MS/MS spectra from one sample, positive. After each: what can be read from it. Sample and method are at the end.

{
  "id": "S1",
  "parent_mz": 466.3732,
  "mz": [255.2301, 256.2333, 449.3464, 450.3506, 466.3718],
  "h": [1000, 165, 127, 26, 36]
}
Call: Mass differences fit NH3 to 449.3464. Assigned ions: 449.3464 C24H49O7+, 255.2301 C16H31O2+. [M+NH4]+ of C24H48O7; a weak lead is CCCCCCCCCCCCCC(=O)OCCOCCOCCOCCOCCO or something close to it. It comes off at 7.0 min.
Structure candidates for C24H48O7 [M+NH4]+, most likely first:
CCCCCCCCCCCCCC(=O)OCCOCCOCCOCCOCCO: 67%
none of these: 33%

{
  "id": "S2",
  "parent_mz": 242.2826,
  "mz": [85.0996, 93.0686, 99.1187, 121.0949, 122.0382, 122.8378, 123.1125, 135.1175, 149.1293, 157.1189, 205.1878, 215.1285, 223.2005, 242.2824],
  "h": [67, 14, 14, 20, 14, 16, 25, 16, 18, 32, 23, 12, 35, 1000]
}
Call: The ion is C16H36N+. A better scan would help confirm this. It comes off at 7.0 min.

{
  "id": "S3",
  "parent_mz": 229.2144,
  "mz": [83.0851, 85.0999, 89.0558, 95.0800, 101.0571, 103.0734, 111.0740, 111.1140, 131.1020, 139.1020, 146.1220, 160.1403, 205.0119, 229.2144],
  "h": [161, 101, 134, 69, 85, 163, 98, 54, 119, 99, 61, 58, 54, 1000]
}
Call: Tentative composition C14H29O2+. A better scan would help confirm this. It comes off at 7.0 min.

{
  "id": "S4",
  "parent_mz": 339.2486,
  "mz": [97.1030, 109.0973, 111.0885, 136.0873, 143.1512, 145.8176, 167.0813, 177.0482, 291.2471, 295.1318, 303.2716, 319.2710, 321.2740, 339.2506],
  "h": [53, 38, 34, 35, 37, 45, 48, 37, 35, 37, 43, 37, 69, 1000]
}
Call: Tentative composition C18H36NaO4+. A better scan would help confirm this. It comes off at 7.0 min.

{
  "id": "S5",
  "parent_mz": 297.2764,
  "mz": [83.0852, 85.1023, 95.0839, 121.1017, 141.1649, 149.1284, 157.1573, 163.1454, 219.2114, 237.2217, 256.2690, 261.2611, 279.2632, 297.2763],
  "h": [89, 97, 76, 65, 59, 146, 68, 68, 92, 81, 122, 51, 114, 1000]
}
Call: Small ions: 83.0852 C6H11+. It comes off at 7.1 min.

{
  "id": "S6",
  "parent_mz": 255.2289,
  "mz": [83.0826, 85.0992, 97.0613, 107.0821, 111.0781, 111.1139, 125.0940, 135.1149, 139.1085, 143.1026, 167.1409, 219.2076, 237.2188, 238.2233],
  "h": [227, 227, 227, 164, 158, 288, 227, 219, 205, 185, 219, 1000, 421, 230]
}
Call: Mass differences fit H2O to 237.2188, 2 H2O to 219.2076. It comes off at 7.1 min.

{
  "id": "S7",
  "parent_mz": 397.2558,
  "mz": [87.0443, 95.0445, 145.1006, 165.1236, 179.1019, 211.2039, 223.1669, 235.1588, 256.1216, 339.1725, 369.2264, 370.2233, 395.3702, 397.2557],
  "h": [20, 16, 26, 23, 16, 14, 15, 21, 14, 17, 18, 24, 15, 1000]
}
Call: Tentative composition C20H38NaO6+. This ion alone may not settle the call. It comes off at 7.2 min.

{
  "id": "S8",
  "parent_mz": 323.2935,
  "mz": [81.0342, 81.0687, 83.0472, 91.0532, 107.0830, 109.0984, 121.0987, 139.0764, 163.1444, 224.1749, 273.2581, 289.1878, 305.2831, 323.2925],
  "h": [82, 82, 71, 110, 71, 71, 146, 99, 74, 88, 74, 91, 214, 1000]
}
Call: Mass differences fit H2O to 305.2831. Main product ions: 305.2831 C21H37O+, 273.2581 C20H33+, 91.0532 C7H7+, 81.0687 C6H9+, 81.0342 C5H5O+. A weak lead: FA 21:2, C21H38O2, [M+H]+. It comes off at 7.2 min.

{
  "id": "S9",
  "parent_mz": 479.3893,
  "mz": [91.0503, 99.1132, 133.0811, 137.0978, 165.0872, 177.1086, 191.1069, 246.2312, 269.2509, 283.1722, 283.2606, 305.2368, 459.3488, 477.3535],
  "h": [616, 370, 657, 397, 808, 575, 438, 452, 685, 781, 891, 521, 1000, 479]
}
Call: No confident match or formula. It comes off at 7.3 min.

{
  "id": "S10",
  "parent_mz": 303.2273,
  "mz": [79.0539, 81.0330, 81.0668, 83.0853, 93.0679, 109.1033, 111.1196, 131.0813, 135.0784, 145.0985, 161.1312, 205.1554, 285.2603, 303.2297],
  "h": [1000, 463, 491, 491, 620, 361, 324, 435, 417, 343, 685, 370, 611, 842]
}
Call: Tentative composition C18H32NaO2+. This ion alone may not settle the call. It comes off at 7.3 min.

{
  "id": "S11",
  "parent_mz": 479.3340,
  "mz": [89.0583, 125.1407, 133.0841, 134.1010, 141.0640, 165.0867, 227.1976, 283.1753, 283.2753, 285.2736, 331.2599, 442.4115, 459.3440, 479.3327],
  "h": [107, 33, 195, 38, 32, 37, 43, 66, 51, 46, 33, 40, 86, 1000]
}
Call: Tentative composition C28H47O6+. A better scan would help confirm this. It comes off at 7.3 min.

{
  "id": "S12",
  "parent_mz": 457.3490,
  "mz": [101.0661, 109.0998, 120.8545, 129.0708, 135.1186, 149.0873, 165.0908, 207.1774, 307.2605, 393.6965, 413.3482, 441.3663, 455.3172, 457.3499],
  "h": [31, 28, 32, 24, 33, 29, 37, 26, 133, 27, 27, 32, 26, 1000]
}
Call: Tentative composition C26H49O6+. A better scan would help confirm this. It comes off at 7.3 min.

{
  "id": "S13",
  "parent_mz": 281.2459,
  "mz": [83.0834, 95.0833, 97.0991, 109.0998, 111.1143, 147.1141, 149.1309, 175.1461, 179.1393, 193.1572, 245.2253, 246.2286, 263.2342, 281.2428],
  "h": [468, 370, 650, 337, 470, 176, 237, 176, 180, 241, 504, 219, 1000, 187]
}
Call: Mass differences fit H2O to 263.2342, 2 H2O to 245.2253. The ion is C18H33O2+. A better scan would help confirm this. Some main peaks are unassigned, so the spectrum may be mixed. It comes off at 7.3 min.

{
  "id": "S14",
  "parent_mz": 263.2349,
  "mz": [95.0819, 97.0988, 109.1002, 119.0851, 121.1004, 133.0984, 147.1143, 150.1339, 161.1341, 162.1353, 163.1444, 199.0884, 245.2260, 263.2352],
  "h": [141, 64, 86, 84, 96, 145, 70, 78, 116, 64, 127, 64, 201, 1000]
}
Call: Small ions: 121.1004 C9H13+, 119.0851 C9H11+, 109.1002 C8H13+. It comes off at 7.3 min.

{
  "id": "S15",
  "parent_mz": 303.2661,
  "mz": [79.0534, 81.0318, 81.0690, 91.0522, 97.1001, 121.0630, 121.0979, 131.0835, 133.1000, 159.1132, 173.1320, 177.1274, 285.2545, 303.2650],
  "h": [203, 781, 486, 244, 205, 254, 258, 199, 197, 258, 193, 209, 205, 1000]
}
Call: Mass differences fit H2O to 285.2545. Small ions: 173.1320 C13H17+, 97.1001 C7H13+, 81.0690 C6H9+, 79.0534 C6H7+. Tentative formulas, best first: C19H36NaO+ (70% of fragment height). It comes off at 7.3 min.

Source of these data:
Source: Homo sapiens
Instrument: maXis impact HD
This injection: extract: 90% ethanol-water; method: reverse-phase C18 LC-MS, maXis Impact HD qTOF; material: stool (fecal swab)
Dataset: American Gut Phase 1 - Metabolomics
Accession: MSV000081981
